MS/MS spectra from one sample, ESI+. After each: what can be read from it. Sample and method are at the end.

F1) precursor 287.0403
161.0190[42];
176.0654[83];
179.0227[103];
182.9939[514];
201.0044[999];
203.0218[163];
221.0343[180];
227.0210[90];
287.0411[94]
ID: Tentative formulas, best first: C12H15O4S2+ (38% of fragment height). Retention time: 0.4 min.

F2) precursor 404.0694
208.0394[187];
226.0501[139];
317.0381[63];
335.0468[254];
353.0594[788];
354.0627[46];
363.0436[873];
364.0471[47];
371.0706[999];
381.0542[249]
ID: Not annotated. Retention time: 2.3 min.

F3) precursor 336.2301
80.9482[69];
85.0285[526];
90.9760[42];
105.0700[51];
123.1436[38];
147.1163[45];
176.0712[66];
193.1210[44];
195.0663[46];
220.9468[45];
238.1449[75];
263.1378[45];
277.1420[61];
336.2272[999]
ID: Low-mass fragments fit 147.1163 C11H15+, 105.0700 C8H9+, 85.0285 C4H5O2+. Retention time: 4.0 min.

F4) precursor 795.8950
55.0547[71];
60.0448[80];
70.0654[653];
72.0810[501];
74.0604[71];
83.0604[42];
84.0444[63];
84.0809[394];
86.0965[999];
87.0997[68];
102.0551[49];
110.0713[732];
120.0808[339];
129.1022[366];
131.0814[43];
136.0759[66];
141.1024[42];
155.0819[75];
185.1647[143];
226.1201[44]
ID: Low-mass fragments fit 155.0819 C7H11N2O2+, 136.0759 C8H10NO+, 129.1022 C6H13N2O+, 120.0808 C8H10N+, 110.0713 C5H8N3+, 86.0965 C5H12N+, 84.0809 C5H10N+, 84.0444 C4H6NO+, 74.0604 C3H8NO+, 72.0810 C4H10N+, 70.0654 C4H8N+, 60.0448 C2H6NO+, 55.0547 C4H7+. Commonly read as 120.0808 (phenylalanine immonium), 110.0713 (histidine immonium), 86.0965 (leucine or isoleucine immonium), though other structures fit. Retention time: 4.4 min.

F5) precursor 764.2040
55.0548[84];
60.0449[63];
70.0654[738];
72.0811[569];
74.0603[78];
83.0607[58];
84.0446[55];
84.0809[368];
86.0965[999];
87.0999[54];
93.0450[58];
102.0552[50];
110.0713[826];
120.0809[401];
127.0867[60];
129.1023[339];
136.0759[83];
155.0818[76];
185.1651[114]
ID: Low-mass fragments fit 155.0818 C7H11N2O2+, 136.0759 C8H10NO+, 129.1023 C6H13N2O+, 127.0867 C6H11N2O+, 120.0809 C8H10N+, 110.0713 C5H8N3+, 93.0450 C5H5N2+, 86.0965 C5H12N+, 84.0809 C5H10N+, 84.0446 C4H6NO+, 83.0607 C4H7N2+, 74.0603 C3H8NO+, 72.0811 C4H10N+, 70.0654 C4H8N+, 60.0449 C2H6NO+, 55.0548 C4H7+. Commonly read as 120.0809 (phenylalanine immonium), 110.0713 (histidine immonium), 86.0965 (leucine or isoleucine immonium), though other structures fit. Retention time: 4.4 min.

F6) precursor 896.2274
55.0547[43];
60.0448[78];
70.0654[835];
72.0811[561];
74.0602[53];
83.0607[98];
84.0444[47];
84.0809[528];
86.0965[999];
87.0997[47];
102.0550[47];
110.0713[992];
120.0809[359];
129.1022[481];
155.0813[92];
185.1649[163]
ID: Low-mass fragments fit 155.0813 C7H11N2O2+, 129.1022 C6H13N2O+, 120.0809 C8H10N+, 110.0713 C5H8N3+, 86.0965 C5H12N+, 84.0809 C5H10N+, 83.0607 C4H7N2+, 74.0602 C3H8NO+, 72.0811 C4H10N+, 70.0654 C4H8N+, 60.0448 C2H6NO+. Commonly read as 120.0809 (phenylalanine immonium), 110.0713 (histidine immonium), 86.0965 (leucine or isoleucine immonium), though other structures fit. Retention time: 4.4 min.

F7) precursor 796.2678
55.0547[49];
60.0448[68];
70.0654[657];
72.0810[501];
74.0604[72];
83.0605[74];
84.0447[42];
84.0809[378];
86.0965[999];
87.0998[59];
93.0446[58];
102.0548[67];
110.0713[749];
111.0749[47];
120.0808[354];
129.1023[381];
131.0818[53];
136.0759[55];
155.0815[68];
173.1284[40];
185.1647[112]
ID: Low-mass fragments fit 155.0815 C7H11N2O2+, 136.0759 C8H10NO+, 131.0818 C5H11N2O2+, 129.1023 C6H13N2O+, 120.0808 C8H10N+, 110.0713 C5H8N3+, 102.0548 C4H8NO2+, 93.0446 C5H5N2+, 86.0965 C5H12N+, 84.0809 C5H10N+, 83.0605 C4H7N2+, 74.0604 C3H8NO+, 72.0810 C4H10N+, 70.0654 C4H8N+, 60.0448 C2H6NO+. Commonly read as 120.0808 (phenylalanine immonium), 110.0713 (histidine immonium), 86.0965 (leucine or isoleucine immonium), though other structures fit. Retention time: 4.4 min.

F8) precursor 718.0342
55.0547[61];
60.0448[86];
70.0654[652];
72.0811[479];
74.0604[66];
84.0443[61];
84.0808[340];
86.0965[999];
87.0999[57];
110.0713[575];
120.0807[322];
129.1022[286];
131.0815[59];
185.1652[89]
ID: Low-mass fragments fit 131.0815 C5H11N2O2+, 129.1022 C6H13N2O+, 120.0807 C8H10N+, 110.0713 C5H8N3+, 86.0965 C5H12N+, 84.0808 C5H10N+, 84.0443 C4H6NO+, 74.0604 C3H8NO+, 72.0811 C4H10N+, 70.0654 C4H8N+, 60.0448 C2H6NO+, 55.0547 C4H7+. Commonly read as 120.0807 (phenylalanine immonium), 110.0713 (histidine immonium), 86.0965 (leucine or isoleucine immonium), though other structures fit. Retention time: 4.5 min.

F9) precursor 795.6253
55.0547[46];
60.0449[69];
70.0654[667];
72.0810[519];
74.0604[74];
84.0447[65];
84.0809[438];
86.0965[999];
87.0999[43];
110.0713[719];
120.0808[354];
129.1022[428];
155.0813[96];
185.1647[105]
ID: Low-mass fragments fit 155.0813 C7H11N2O2+, 129.1022 C6H13N2O+, 120.0808 C8H10N+, 110.0713 C5H8N3+, 86.0965 C5H12N+, 84.0809 C5H10N+, 84.0447 C4H6NO+, 74.0604 C3H8NO+, 72.0810 C4H10N+, 70.0654 C4H8N+, 60.0449 C2H6NO+. Commonly read as 120.0808 (phenylalanine immonium), 110.0713 (histidine immonium), 86.0965 (leucine or isoleucine immonium), though other structures fit. Retention time: 4.5 min.

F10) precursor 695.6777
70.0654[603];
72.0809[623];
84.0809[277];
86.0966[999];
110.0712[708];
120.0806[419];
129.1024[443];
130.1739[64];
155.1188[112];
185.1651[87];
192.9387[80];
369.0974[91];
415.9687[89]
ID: Low-mass fragments fit 129.1024 C6H13N2O+, 120.0806 C8H10N+, 110.0712 C5H8N3+, 86.0966 C5H12N+, 84.0809 C5H10N+, 72.0809 C4H10N+, 70.0654 C4H8N+. Commonly read as 120.0806 (phenylalanine immonium), 110.0712 (histidine immonium), 86.0966 (leucine or isoleucine immonium), though other structures fit. Retention time: 4.5 min.

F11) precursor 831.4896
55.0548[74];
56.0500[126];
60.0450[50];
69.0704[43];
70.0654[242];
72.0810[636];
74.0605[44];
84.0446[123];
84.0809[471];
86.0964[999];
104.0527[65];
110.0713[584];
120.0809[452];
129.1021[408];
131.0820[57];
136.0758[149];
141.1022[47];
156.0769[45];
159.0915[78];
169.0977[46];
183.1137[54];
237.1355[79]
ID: Low-mass fragments fit 159.0915 C10H11N2+, 136.0758 C8H10NO+, 131.0820 C5H11N2O2+, 129.1021 C6H13N2O+, 120.0809 C8H10N+, 110.0713 C5H8N3+, 86.0964 C5H12N+, 84.0809 C5H10N+, 84.0446 C4H6NO+, 72.0810 C4H10N+, 70.0654 C4H8N+, 60.0450 C2H6NO+, 56.0500 C3H6N+, 55.0548 C4H7+. Commonly read as 120.0809 (phenylalanine immonium), 110.0713 (histidine immonium), 86.0964 (leucine or isoleucine immonium), though other structures fit. Retention time: 4.6 min.

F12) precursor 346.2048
57.0703[75] (C4H9+);
67.0546[99] (C5H7+);
69.0701[105] (C5H9+);
80.9479[999];
81.0701[278] (C6H9+);
90.9765[481];
93.0700[82] (C7H9+);
95.0856[463] (C7H11+);
107.0858[85] (C8H11+);
109.1014[310] (C8H13+);
109.9851[63];
119.0855[84] (C9H11+);
121.1008[73] (C9H13+);
133.1011[140] (C10H13+);
160.8081[62];
165.1639[475] (C12H21+);
189.1637[394] (C14H21+);
207.1741[136] (C14H23O+)
ID: Composition C17H32NO4S+; not identified further. A better scan would help confirm this. Confidence 0.92. Retention time: 5.0 min.

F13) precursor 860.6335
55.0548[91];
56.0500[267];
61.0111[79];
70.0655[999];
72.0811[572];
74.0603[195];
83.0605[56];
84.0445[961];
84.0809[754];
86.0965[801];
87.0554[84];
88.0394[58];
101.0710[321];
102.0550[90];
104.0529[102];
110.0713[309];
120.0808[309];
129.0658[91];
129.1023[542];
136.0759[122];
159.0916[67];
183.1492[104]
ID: Low-mass fragments fit 159.0916 C10H11N2+, 136.0759 C8H10NO+, 129.1023 C6H13N2O+, 129.0658 C5H9N2O2+, 120.0808 C8H10N+, 110.0713 C5H8N3+, 102.0550 C4H8NO2+, 101.0710 C4H9N2O+, 88.0394 C3H6NO2+, 87.0554 C3H7N2O+, 86.0965 C5H12N+, 84.0809 C5H10N+, 84.0445 C4H6NO+, 83.0605 C4H7N2+, 74.0603 C3H8NO+, 72.0811 C4H10N+, 70.0655 C4H8N+, 56.0500 C3H6N+, 55.0548 C4H7+. Commonly read as 120.0808 (phenylalanine immonium), 110.0713 (histidine immonium), 86.0965 (leucine or isoleucine immonium), though other structures fit. Retention time: 5.2 min.

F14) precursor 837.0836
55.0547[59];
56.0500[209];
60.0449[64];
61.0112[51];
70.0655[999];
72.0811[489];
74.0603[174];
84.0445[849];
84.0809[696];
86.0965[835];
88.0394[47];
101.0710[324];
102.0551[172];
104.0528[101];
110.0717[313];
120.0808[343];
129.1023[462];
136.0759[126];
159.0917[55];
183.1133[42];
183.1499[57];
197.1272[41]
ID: Low-mass fragments fit 159.0917 C10H11N2+, 136.0759 C8H10NO+, 129.1023 C6H13N2O+, 120.0808 C8H10N+, 102.0551 C4H8NO2+, 101.0710 C4H9N2O+, 86.0965 C5H12N+, 84.0809 C5H10N+, 84.0445 C4H6NO+, 74.0603 C3H8NO+, 72.0811 C4H10N+, 70.0655 C4H8N+, 60.0449 C2H6NO+, 56.0500 C3H6N+, 55.0547 C4H7+. Commonly read as 120.0808 (phenylalanine immonium), 84.0809 (lysine or pipecolate immonium), 84.0445 (glutamate or glutamine fragment), though other structures fit. Retention time: 5.2 min.

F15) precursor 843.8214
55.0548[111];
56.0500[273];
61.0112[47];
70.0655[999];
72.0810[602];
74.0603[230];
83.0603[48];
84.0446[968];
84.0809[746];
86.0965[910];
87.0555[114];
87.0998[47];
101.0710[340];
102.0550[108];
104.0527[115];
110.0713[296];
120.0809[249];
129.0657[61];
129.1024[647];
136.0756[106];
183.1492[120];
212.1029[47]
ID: Low-mass fragments fit 136.0756 C8H10NO+, 129.1024 C6H13N2O+, 129.0657 C5H9N2O2+, 120.0809 C8H10N+, 110.0713 C5H8N3+, 102.0550 C4H8NO2+, 101.0710 C4H9N2O+, 87.0555 C3H7N2O+, 86.0965 C5H12N+, 84.0809 C5H10N+, 84.0446 C4H6NO+, 74.0603 C3H8NO+, 72.0810 C4H10N+, 70.0655 C4H8N+, 56.0500 C3H6N+, 55.0548 C4H7+. Commonly read as 120.0809 (phenylalanine immonium), 110.0713 (histidine immonium), 84.0809 (lysine or pipecolate immonium), though other structures fit. Retention time: 5.5 min.

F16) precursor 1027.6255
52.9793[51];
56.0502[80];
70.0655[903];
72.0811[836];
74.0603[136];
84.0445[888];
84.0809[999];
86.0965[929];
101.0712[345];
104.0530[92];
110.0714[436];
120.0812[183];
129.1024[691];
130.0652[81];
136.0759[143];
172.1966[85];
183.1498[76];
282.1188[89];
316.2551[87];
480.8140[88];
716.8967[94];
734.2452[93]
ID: Low-mass fragments fit 136.0759 C8H10NO+, 130.0652 C9H8N+, 129.1024 C6H13N2O+, 120.0812 C8H10N+, 110.0714 C5H8N3+, 101.0712 C4H9N2O+, 86.0965 C5H12N+, 84.0809 C5H10N+, 84.0445 C4H6NO+, 74.0603 C3H8NO+, 72.0811 C4H10N+, 70.0655 C4H8N+. Commonly read as 120.0812 (phenylalanine immonium), 110.0714 (histidine immonium), 86.0965 (leucine or isoleucine immonium), though other structures fit. Retention time: 5.6 min.

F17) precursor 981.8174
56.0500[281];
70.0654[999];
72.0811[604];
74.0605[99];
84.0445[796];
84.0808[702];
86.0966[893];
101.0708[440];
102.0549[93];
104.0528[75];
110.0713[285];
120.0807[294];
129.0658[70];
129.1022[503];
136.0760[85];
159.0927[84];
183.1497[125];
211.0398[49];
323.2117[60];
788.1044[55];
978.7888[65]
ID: Low-mass fragments fit 136.0760 C8H10NO+, 129.1022 C6H13N2O+, 129.0658 C5H9N2O2+, 120.0807 C8H10N+, 110.0713 C5H8N3+, 102.0549 C4H8NO2+, 101.0708 C4H9N2O+, 86.0966 C5H12N+, 84.0808 C5H10N+, 84.0445 C4H6NO+, 74.0605 C3H8NO+, 72.0811 C4H10N+, 70.0654 C4H8N+, 56.0500 C3H6N+. Commonly read as 120.0807 (phenylalanine immonium), 110.0713 (histidine immonium), 86.0966 (leucine or isoleucine immonium), though other structures fit. Retention time: 5.7 min.

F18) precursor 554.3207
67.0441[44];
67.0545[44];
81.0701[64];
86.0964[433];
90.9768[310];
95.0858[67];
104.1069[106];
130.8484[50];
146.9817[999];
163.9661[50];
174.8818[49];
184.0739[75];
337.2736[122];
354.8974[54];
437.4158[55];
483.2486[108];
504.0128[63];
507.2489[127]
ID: Low-mass fragments fit 104.1069 C5H14NO+, 95.0858 C7H11+, 86.0964 C5H12N+, 81.0701 C6H9+. Retention time: 6.0 min.

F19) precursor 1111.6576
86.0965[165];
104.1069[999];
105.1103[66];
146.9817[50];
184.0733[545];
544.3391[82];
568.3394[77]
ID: Tentative composition C56H100N2NaO14P2+. What was isolated is the M+2 isotope of that ion. Confidence 0.78. Retention time: 6.1 min.

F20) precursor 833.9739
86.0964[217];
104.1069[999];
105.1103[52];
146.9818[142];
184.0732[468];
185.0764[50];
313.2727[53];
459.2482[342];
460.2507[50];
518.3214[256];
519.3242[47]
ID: Low-mass fragments fit 104.1069 C5H14NO+, 86.0964 C5H12N+. Commonly read as 104.1069 (choline), though other structures fit. Retention time: 6.3 min.

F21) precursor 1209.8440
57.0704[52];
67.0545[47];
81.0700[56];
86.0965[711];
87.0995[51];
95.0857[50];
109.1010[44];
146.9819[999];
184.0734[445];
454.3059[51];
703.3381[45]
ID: Low-mass fragments fit 95.0857 C7H11+, 86.0965 C5H12N+, 81.0700 C6H9+, 57.0704 C4H9+. Retention time: 8.0 min.

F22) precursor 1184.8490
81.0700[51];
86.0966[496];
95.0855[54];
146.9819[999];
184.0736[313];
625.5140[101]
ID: Low-mass fragments fit 95.0855 C7H11+, 86.0966 C5H12N+, 81.0700 C6H9+. Retention time: 8.1 min.

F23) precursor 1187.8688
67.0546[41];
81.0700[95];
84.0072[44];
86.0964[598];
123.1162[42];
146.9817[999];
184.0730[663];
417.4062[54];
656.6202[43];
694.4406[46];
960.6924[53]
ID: Low-mass fragments fit 86.0964 C5H12N+, 81.0700 C6H9+. Retention time: 8.4 min.
